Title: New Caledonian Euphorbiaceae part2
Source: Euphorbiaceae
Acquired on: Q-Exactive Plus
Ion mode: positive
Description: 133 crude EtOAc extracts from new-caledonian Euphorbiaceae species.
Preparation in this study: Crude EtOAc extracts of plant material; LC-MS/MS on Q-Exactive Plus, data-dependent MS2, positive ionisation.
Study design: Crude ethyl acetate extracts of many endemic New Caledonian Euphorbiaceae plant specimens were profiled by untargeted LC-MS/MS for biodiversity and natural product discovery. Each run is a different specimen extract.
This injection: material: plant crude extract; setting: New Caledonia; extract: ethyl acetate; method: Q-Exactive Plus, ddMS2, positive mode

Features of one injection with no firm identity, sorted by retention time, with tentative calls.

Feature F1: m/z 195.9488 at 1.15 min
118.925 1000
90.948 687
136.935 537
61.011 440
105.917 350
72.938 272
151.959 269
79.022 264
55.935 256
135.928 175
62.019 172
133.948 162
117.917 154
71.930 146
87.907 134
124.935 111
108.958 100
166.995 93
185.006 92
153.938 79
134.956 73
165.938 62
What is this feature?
Likely inorganic or metal-containing ion. Confidence 0.80.

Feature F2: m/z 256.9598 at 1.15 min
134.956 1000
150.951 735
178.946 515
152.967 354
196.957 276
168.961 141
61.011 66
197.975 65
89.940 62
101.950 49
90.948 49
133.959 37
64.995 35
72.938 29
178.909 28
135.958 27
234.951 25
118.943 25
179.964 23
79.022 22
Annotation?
Likely inorganic or metal-containing ion. Confidence 0.80.

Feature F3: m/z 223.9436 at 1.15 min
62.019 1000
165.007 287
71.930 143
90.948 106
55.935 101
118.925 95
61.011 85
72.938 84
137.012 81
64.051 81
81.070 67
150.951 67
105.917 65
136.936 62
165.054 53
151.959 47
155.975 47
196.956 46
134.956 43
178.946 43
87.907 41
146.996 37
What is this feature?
Likely inorganic or metal-containing ion. Confidence 0.80.

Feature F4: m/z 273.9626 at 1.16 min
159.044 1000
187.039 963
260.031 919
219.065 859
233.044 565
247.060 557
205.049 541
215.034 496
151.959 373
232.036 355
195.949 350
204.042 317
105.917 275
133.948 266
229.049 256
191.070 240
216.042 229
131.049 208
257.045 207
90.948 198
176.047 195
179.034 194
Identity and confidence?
Likely inorganic or metal-containing ion. A better scan would help confirm this. Confidence 0.78.

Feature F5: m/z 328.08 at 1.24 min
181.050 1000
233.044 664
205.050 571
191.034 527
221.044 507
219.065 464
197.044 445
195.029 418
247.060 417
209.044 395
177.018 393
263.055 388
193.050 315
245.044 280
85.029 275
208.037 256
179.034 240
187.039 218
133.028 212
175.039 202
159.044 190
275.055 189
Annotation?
Likely calcium adduct ion: CaC11H21O7Na+. Confidence 0.70.

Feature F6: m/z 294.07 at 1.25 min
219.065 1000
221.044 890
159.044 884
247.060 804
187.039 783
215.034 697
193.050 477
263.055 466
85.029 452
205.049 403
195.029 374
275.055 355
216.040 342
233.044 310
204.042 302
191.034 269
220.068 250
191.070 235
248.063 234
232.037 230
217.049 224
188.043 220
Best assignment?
Likely calcium adduct ion: CaC14H19O2Cl+. Confidence 0.51.

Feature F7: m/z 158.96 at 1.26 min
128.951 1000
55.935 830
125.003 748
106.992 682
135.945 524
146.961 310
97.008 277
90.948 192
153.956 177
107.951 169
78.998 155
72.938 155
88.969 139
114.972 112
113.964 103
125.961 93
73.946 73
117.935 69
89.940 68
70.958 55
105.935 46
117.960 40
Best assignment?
Likely inorganic or metal-containing ion. Confidence 0.80.

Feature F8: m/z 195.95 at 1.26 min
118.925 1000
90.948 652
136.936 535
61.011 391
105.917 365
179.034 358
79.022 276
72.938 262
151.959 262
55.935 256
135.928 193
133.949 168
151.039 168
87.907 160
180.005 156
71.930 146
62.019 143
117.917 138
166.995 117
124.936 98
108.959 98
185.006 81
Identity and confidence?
Likely inorganic or metal-containing ion. Confidence 0.80.

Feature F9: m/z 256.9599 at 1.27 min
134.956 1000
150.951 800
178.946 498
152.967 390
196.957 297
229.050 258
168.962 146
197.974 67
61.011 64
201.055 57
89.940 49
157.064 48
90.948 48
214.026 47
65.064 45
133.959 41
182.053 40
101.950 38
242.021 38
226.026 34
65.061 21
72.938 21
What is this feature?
Likely inorganic or metal-containing ion. Confidence 0.80.

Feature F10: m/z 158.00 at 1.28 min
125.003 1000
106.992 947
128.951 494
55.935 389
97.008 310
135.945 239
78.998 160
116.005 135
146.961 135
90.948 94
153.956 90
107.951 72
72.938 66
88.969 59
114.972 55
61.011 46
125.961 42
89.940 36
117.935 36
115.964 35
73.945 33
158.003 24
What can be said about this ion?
Likely inorganic or metal-containing ion. Confidence 0.80.

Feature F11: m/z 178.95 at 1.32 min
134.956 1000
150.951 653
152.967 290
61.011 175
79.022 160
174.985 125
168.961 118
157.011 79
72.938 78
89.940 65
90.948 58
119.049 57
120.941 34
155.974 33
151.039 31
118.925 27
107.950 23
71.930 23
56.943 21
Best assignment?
Likely inorganic or metal-containing ion. Confidence 0.80.

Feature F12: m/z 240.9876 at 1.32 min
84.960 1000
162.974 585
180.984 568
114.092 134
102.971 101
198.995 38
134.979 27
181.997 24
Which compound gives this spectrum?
Likely inorganic or metal-containing ion. Confidence 0.80.

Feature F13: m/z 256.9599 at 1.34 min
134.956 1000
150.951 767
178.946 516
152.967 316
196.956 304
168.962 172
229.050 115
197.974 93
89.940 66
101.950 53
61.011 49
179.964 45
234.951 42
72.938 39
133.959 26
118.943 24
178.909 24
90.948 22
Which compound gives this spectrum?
Likely inorganic or metal-containing ion. Confidence 0.80.

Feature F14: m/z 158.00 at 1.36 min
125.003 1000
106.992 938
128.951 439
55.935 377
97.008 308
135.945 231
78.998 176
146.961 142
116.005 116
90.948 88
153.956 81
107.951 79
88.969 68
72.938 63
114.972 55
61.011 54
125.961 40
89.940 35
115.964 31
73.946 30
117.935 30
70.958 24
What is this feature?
Likely inorganic or metal-containing ion. Confidence 0.80.

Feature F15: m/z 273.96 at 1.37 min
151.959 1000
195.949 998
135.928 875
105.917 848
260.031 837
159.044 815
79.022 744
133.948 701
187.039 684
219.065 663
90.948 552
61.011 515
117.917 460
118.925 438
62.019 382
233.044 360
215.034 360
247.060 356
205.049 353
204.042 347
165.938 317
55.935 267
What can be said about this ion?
Likely iron adduct ion: FeC8H10O5S+. Confidence 0.85.
